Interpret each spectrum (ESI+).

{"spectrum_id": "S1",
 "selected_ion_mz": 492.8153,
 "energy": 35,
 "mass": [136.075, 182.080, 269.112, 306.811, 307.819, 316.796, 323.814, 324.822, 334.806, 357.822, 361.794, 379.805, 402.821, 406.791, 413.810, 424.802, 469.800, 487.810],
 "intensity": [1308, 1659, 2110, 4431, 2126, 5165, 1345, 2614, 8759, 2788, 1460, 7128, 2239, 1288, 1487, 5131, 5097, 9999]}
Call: Reads as inorganic or metal-containing ion. Estimated probability 0.80. RT 6.8 min.

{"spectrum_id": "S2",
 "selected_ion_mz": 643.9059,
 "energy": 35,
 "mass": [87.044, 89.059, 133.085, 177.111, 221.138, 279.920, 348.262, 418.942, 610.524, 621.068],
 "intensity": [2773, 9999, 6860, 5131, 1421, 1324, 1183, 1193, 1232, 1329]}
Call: Formula: undetermined. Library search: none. The spectrum may be mixed. RT 6.9 min.

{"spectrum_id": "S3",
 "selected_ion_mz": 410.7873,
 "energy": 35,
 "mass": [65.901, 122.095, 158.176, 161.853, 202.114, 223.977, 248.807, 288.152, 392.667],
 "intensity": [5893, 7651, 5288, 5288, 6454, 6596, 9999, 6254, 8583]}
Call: Reads as inorganic or metal-containing ion. This scan alone may not settle the call. Estimated probability 0.78. RT 6.8 min.

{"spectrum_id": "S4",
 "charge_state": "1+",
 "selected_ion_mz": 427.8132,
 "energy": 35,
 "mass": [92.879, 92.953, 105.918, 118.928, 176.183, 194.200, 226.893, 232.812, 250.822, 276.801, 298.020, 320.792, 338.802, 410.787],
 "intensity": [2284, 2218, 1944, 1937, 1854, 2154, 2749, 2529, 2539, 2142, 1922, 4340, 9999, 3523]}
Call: Reads as inorganic or metal-containing ion. Estimated probability 0.65. RT 6.8 min.

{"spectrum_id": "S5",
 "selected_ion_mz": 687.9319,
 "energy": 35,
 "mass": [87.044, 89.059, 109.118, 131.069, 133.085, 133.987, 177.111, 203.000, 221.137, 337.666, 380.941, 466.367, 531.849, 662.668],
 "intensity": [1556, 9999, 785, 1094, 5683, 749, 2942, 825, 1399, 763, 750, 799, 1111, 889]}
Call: Formula: undetermined. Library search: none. The spectrum may be mixed. RT 6.8 min.

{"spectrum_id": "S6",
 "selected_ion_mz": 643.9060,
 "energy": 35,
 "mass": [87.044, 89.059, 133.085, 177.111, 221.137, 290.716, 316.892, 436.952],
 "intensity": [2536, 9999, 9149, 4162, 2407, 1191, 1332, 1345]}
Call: Formula: undetermined. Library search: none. The spectrum may be mixed. RT 6.8 min.

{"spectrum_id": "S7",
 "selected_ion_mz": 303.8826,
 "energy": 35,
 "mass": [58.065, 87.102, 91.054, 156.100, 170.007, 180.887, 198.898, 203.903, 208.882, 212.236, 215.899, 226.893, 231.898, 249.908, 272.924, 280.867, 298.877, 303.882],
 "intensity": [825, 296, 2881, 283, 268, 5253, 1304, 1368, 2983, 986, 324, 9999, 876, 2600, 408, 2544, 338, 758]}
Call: Reads as inorganic or metal-containing ion. Estimated probability 0.80. RT 6.8 min.

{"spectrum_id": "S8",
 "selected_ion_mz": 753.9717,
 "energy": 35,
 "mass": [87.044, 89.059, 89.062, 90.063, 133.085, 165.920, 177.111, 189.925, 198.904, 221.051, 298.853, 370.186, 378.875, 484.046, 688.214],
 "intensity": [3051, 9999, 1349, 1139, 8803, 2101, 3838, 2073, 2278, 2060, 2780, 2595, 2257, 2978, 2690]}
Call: Formula: undetermined. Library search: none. The spectrum may be mixed. RT 6.9 min.

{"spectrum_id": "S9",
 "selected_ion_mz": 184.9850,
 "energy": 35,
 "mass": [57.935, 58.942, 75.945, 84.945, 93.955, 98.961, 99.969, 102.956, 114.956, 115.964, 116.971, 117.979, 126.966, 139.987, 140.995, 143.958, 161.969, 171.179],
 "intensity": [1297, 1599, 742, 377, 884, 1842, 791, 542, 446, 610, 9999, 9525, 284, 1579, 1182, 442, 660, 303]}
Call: Reads as inorganic or metal-containing ion. Estimated probability 0.80. RT 6.8 min.

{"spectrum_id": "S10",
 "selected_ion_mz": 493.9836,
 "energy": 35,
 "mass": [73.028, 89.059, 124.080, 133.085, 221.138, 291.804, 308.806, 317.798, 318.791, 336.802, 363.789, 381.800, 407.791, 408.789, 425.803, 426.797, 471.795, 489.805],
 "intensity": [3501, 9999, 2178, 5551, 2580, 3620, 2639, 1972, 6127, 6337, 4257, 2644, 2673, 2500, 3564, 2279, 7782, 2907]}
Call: Formula: undetermined. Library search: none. The spectrum may be mixed. RT 6.8 min.

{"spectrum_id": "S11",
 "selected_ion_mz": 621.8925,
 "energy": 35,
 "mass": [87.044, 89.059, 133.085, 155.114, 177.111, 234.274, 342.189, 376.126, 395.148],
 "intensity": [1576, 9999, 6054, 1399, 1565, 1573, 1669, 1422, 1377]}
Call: Formula: undetermined. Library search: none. The spectrum may be mixed. RT 6.8 min.

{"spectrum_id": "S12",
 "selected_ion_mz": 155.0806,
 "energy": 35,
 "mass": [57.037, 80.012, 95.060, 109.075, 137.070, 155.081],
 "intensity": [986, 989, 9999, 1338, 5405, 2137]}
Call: C7H11N2O2+; most likely C7H10N2O2 as [M+H]+. No structure assigned. Estimated probability 0.78. RT 6.8 min.
Peaks:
  80.012 C4H2NO+
  95.060 C5H7N2+
  109.075 C6H9N2+
  137.070 C7H9N2O+
  155.081 C7H11N2O2+ (precursor)

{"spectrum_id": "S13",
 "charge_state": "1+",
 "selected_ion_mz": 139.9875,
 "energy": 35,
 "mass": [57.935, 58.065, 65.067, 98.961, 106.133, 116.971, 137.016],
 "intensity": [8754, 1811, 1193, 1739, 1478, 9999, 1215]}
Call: Reads as inorganic or metal-containing ion. Estimated probability 0.80. RT 6.9 min.

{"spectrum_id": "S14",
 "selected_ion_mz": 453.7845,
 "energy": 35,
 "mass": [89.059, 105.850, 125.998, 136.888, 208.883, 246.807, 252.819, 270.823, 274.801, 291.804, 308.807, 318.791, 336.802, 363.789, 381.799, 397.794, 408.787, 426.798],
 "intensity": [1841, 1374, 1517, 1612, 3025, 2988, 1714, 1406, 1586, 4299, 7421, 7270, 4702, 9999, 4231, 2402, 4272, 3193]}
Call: Reads as inorganic or metal-containing ion. Estimated probability 0.80. RT 6.8 min.

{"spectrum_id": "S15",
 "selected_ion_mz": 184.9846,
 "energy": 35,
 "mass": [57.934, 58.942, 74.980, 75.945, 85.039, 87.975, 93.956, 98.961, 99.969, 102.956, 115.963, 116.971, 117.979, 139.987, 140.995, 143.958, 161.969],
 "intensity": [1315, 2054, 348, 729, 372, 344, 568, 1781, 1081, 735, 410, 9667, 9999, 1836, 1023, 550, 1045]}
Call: Reads as inorganic or metal-containing ion. Estimated probability 0.80. RT 6.8 min.

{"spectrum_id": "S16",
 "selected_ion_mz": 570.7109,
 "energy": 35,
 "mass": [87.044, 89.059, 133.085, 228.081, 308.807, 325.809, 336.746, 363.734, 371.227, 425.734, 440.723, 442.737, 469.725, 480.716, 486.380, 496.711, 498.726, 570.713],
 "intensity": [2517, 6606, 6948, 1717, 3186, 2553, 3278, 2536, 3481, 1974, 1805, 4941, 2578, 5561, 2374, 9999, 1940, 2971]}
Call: Reads as inorganic or metal-containing ion. This scan alone may not settle the call. Estimated probability 0.78. RT 6.9 min.

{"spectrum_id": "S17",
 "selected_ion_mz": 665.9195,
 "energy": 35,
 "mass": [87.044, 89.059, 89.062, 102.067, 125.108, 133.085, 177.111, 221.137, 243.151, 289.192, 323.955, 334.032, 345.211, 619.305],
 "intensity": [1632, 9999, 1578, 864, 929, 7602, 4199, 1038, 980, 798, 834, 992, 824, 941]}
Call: Formula: undetermined. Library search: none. The spectrum may be mixed. RT 6.8 min.

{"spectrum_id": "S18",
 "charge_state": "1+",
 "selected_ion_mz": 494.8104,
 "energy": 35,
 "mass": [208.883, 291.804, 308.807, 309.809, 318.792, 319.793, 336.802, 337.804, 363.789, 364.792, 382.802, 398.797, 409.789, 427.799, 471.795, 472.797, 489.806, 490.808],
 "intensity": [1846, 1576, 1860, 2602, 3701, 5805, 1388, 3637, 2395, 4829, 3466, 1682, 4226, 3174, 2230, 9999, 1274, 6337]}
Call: Reads as inorganic or metal-containing ion. Estimated probability 0.80. RT 6.8 min.

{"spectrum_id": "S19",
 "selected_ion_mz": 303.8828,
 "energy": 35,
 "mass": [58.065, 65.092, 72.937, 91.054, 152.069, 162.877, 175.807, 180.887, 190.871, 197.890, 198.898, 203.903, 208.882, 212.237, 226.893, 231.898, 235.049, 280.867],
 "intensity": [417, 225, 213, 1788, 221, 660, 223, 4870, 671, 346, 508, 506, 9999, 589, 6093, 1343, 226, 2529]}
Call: Reads as inorganic or metal-containing ion. Estimated probability 0.80. RT 6.8 min.

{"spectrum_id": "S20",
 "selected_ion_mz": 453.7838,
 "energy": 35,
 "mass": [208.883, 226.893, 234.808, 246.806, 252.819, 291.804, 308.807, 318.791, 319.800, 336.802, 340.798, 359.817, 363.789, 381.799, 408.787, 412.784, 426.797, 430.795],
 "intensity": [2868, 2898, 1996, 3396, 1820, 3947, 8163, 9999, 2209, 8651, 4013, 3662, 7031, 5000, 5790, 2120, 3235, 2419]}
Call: Reads as inorganic or metal-containing ion. Estimated probability 0.80. RT 6.9 min.

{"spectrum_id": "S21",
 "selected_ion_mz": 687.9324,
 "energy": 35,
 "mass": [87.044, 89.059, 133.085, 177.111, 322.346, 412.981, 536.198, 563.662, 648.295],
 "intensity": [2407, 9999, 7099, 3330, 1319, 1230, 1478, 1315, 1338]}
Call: Formula: undetermined. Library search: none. The spectrum may be mixed. RT 6.9 min.

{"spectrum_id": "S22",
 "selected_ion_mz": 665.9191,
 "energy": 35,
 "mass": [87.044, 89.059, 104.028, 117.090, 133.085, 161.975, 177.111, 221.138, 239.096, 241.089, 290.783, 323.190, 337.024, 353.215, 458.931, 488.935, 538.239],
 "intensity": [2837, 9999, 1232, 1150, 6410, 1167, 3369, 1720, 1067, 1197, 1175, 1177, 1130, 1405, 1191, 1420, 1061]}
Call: Formula: undetermined. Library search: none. The spectrum may be mixed. RT 6.9 min.

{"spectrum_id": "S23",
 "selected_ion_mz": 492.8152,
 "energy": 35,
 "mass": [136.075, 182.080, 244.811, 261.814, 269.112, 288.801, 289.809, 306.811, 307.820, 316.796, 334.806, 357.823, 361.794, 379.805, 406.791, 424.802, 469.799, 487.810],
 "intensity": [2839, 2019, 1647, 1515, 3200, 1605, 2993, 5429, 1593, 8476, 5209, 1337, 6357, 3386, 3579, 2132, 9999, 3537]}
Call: Reads as inorganic or metal-containing ion. Estimated probability 0.80. RT 6.8 min.

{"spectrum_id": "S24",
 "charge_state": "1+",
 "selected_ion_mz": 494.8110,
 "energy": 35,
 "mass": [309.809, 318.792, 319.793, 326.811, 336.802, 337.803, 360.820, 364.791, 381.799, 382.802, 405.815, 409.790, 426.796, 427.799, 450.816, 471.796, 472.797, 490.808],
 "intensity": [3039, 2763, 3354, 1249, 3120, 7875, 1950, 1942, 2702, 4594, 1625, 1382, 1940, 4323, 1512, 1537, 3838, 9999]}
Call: Reads as inorganic or metal-containing ion. Estimated probability 0.80. RT 6.8 min.

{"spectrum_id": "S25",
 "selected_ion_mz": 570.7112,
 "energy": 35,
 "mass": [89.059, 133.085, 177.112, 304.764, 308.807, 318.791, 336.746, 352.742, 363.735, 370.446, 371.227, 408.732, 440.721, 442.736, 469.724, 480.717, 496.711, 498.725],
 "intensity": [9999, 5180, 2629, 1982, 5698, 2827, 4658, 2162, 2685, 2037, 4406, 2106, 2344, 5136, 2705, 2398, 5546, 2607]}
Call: Reads as inorganic or metal-containing ion. This scan alone may not settle the call. Estimated probability 0.78. RT 6.8 min.

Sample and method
Species: Homo sapiens
Acquired on: Obitrap ID-X Tribrid
Method: HILIC, positive ESI, metabolomics
Material: tibial bone
Time: 219 days post-mortem
Decomposition stage: Skeletonised
Clinical group: deceased body donor
Title: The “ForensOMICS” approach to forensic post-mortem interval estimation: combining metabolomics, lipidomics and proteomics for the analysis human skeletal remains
